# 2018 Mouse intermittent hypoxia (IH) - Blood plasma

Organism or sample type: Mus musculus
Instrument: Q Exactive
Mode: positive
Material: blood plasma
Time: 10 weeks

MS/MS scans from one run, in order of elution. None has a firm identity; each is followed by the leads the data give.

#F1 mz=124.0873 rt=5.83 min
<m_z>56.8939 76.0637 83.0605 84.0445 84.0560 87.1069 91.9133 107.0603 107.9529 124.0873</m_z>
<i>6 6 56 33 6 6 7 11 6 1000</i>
<annotation>"" "" "C4H7N2+ (C2H3N lost)" "" "C3H6N3+ (C3H4 lost)" "" "" "C6H7N2+ (NH3 lost)" "" "C6H10N3+ precursor"</annotation>
-> Composition C6H10N3+; not identified further. Class: Diazines. This scan alone may not settle the call. (p = 0.98)

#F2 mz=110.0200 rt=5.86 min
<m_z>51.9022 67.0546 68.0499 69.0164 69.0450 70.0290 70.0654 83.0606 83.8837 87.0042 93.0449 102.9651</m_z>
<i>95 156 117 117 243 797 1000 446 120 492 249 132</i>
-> Fragments with one fitting formula: 70.0290 C3H4NO+. No formula scored well. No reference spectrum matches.

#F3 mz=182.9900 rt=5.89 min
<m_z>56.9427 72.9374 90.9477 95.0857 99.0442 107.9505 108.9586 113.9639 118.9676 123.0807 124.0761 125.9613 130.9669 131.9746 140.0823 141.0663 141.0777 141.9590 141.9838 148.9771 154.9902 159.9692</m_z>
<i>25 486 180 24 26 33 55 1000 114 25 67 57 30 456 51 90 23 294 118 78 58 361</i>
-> Reads as inorganic or metal-containing ion. (p = 0.80)

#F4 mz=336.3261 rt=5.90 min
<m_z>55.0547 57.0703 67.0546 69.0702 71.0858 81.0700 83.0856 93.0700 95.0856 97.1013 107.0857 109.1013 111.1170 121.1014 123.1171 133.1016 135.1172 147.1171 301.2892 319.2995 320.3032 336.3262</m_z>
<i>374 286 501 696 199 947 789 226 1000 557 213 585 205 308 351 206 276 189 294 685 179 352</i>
<annotation>"C4H7+" "C4H9+" "C5H7+" "C5H9+" "C5H11+" "C6H9+" "C6H11+" "C7H9+" "C7H11+" "C7H13+" "C8H11+" "C8H13+" "C8H15+" "C9H13+" "C9H15+" "C10H13+" "C10H15+" "C11H15+" "C22H37+ (H2O + NH3 lost)" "C22H39O+ (NH3 lost)" "" "C22H42NO+ precursor"</annotation>
-> Tentatively the lipid FA 22:2 amide (C22H41NO, [M+H]+). (p = 0.61)

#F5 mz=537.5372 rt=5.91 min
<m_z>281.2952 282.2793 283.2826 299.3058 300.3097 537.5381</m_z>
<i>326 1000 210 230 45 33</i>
<annotation>"C18H37N2+" "C18H36NO+" "" "C18H39N2O+" "" "C34H69N2O2+ precursor"</annotation>
-> Tentatively N-[2-(hexadecanoylamino)ethyl]hexadecanamide, CCCCCCCCCCCCCCCC(=O)NCCNC(=O)CCCCCCCCCCCCCCC or a related isomer (C34H68N2O2, [M+H]+). Class: Fatty Acyls. (p = 0.68).
Candidates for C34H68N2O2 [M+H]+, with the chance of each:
  0.68 N-[2-(hexadecanoylamino)ethyl]hexadecanamide, CCCCCCCCCCCCCCCC(=O)NCCNC(=O)CCCCCCCCCCCCCCC
  0.32 none of these

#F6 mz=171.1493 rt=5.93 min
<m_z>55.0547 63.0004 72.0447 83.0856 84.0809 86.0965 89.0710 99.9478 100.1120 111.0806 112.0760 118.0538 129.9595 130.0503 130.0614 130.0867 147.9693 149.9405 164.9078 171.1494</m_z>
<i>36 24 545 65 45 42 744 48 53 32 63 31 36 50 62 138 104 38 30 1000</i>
<annotation>"C4H7+" "" "C3H6NO+ (C6H13N lost)" "C6H11+ (C3H8N2O lost)" "C5H10N+ (C4H9NO lost)" "C5H12N+ (C4H7NO lost)" "C3H9N2O+ (C6H10 lost)" "" "C6H14N+ (C3H5NO lost)" "C7H11O+ (C2H8N2 lost)" "C6H10NO+ (C3H9N lost)" "" "" "" "" "" "" "" "" "C9H19N2O+ precursor"</annotation>
-> [M+H]+ of C9H18N2O; best candidate, uncertain: 3-Cyclohexyl-1,1-dimethylurea, CN(C)C(=O)NC1CCCCC1. (p = 0.53).
Candidates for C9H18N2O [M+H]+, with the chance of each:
  0.53 3-Cyclohexyl-1,1-dimethylurea, CN(C)C(=O)NC1CCCCC1
  0.47 none of these

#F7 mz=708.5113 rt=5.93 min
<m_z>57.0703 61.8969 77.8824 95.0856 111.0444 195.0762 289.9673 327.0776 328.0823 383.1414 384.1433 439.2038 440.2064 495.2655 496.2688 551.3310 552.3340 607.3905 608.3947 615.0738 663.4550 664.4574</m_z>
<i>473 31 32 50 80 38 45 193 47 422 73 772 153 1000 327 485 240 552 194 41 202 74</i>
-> Losses from the precursor: C2H7N to 663.4550. Fragments with one fitting formula: 111.0444 C6H7O2+, 57.0703 C4H9+. No formula scored well. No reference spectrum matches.

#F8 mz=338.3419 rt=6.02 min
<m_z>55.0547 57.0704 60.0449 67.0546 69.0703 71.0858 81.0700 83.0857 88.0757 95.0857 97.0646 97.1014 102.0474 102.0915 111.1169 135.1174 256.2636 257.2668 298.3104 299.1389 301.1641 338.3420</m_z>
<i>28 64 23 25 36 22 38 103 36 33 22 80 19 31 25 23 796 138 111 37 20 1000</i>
<annotation>"" "C4H9+" "" "" "C5H9+" "" "C6H9+" "C6H11+" "C4H10NO+" "C7H11+" "" "C7H13+" "" "" "" "" "C16H34NO+ (C6H10 lost)" "" "C19H40NO+ (C3H4 lost)" "" "" "C22H44NO+ precursor"</annotation>
-> Likely N-cyclohexylhexadecanamide, CCCCCCCCCCCCCCCC(=O)NC1CCCCC1 or a close isomer (C22H43NO, [M+H]+). Class: Fatty Acyls. (p = 0.71).
Candidates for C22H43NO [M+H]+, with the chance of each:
  0.71 N-cyclohexylhexadecanamide, CCCCCCCCCCCCCCCC(=O)NC1CCCCC1
  0.29 none of these

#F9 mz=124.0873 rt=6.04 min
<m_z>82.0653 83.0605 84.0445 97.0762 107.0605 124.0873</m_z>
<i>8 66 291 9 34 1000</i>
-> Likely formula C6H9N3 ([M+H]+, ion C6H10N3+).

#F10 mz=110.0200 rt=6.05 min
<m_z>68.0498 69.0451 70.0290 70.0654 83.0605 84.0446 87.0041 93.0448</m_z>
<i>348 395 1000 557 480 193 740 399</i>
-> Fragments with one fitting formula: 70.0290 C3H4NO+. No formula scored well. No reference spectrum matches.

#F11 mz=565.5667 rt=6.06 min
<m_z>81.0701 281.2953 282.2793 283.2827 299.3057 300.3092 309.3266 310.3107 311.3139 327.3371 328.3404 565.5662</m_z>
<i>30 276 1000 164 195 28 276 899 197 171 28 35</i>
<annotation>"" "C18H37N2+" "C18H36NO+" "" "C18H39N2O+" "" "C20H41N2+" "C20H40NO+" "" "C20H43N2O+" "" "C36H73N2O2+ precursor"</annotation>
-> Likely N-[2-(hexadecanoylamino)ethyl]octadecanamide, CCCCCCCCCCCCCCCCCC(=O)NCCNC(=O)CCCCCCCCCCCCCCC or a close isomer (C36H72N2O2, [M+H]+). Class: Fatty Acyls. (p = 0.73).
Candidates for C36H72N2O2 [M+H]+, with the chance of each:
  0.73 N-[2-(hexadecanoylamino)ethyl]octadecanamide, CCCCCCCCCCCCCCCCCC(=O)NCCNC(=O)CCCCCCCCCCCCCCC
  0.27 none of these

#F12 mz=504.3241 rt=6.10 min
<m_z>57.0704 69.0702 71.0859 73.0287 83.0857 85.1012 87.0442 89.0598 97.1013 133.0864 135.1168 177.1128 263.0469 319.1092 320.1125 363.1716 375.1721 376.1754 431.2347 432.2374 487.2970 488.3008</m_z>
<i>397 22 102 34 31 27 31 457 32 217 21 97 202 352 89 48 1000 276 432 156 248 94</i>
<annotation>"C4H9+" "" "C5H11+" "" "" "" "" "" "" "" "" "" "C13H12O4P+" "C17H20O4P+" "" "C20H28O4P+" "C21H28O4P+" "" "C25H36O4P+ (C4H11N lost)" "" "C29H44O4P+ (NH3 lost)" ""</annotation>
-> Tentatively CC(C)(C)c1cc2c(c(C(C)(C)C)c1)OP(=O)(O)Oc1c(cc(C(C)(C)C)cc1C(C)(C)C)C2 or a related isomer (C29H43O4P, [M+NH4]+). Class: Organic phosphoric acids and derivatives. (p = 0.50).
Candidates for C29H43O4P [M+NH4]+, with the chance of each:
  0.35 CC(C)(C)c1cc2c(c(C(C)(C)C)c1)OP(=O)(O)Oc1c(cc(C(C)(C)C)cc1C(C)(C)C)C2
  0.08 COP1(=O)Oc2c(cc(C(C)(C)C)cc2C(C)(C)C)-c2cc(C(C)(C)C)cc(C(C)(C)C)c2O1
  0.57 none of these

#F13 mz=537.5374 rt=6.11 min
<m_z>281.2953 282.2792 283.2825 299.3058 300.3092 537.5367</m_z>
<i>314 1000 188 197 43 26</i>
<annotation>"C18H37N2+" "C18H36NO+" "" "C18H39N2O+" "" "C34H69N2O2+ precursor"</annotation>
-> Tentatively N-[2-(hexadecanoylamino)ethyl]hexadecanamide, CCCCCCCCCCCCCCCC(=O)NCCNC(=O)CCCCCCCCCCCCCCC or a related isomer (C34H68N2O2, [M+H]+). Class: Fatty Acyls. (p = 0.68).
Candidates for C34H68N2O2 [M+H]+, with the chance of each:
  0.68 N-[2-(hexadecanoylamino)ethyl]hexadecanamide, CCCCCCCCCCCCCCCC(=O)NCCNC(=O)CCCCCCCCCCCCCCC
  0.32 none of these

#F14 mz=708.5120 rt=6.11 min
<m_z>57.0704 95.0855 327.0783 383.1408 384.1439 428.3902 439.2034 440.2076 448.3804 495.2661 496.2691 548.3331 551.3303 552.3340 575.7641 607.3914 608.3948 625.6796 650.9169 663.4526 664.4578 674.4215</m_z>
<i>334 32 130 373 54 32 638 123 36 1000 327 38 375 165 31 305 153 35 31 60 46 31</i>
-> Fragments with one fitting formula: 57.0704 C4H9+. Ranked ion formulas (unconfirmed): C44H71NO4P+, score 0.11. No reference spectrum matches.

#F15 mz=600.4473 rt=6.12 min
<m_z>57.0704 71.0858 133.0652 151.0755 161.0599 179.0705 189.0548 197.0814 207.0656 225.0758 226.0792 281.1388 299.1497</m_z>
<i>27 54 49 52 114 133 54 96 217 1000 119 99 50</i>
<annotation>"" "C5H11+" "C9H9O+" "C9H11O2+" "C10H9O2+" "C10H11O3+" "C11H9O3+" "C10H13O4+" "C11H11O4+" "C11H13O5+" "" "C15H21O5+" "C15H23O6+"</annotation>
-> Likely formula C33H58O8 ([M+NH4]+, ion C33H62NO8+). Class: Carboxylic acids and derivatives. (p = 0.82)

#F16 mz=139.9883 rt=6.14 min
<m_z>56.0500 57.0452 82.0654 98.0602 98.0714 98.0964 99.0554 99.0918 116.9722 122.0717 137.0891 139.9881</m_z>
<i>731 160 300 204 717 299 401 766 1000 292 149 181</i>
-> No formula scored well. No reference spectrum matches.

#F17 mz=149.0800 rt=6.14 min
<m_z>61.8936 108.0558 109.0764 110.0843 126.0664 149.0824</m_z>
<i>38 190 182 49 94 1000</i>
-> No formula scored well. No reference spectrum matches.

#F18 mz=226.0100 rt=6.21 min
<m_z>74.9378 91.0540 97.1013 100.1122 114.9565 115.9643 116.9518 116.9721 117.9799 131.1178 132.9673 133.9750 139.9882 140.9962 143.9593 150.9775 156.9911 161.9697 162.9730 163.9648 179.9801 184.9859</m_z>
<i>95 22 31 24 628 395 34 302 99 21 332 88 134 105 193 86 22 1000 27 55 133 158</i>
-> Reads as inorganic or metal-containing ion. (p = 0.80)

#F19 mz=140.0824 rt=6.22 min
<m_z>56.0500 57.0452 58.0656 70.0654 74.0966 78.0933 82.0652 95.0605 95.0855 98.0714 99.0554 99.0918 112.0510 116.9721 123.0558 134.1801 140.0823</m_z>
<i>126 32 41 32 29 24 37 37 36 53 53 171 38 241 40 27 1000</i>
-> Likely formula C6H9N3O ([M+H]+, ion C6H10N3O+).

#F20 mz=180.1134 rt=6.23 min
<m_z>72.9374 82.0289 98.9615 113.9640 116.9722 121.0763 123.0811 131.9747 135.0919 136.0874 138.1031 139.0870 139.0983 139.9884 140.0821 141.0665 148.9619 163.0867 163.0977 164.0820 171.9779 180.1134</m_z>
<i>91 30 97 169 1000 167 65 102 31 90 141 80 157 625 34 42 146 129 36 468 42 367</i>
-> Ion formula probably C9H14N3O+. Another ion of the same compound would help confirm this. Much of the strong signal is not assigned to this ion.

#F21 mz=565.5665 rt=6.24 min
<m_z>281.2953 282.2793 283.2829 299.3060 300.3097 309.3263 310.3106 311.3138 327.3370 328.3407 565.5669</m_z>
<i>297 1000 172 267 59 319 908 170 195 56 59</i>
<annotation>"C18H37N2+" "C18H36NO+" "" "C18H39N2O+" "" "C20H41N2+" "C20H40NO+" "" "C20H43N2O+" "" "C36H73N2O2+ precursor"</annotation>
-> Likely N-[2-(hexadecanoylamino)ethyl]octadecanamide, CCCCCCCCCCCCCCCCCC(=O)NCCNC(=O)CCCCCCCCCCCCCCC or a close isomer (C36H72N2O2, [M+H]+). Class: Fatty Acyls. (p = 0.73).
Candidates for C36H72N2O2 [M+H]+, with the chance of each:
  0.73 N-[2-(hexadecanoylamino)ethyl]octadecanamide, CCCCCCCCCCCCCCCCCC(=O)NCCNC(=O)CCCCCCCCCCCCCCC
  0.27 none of these

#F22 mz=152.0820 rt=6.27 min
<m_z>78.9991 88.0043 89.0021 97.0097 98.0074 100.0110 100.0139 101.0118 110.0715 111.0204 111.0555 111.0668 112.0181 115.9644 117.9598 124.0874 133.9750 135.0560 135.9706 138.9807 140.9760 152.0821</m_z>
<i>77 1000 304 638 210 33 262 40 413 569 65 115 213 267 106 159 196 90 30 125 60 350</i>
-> Ion formula probably C7H10N3O+. This scan alone may not settle the call. Much of the strong signal is not assigned to this ion.
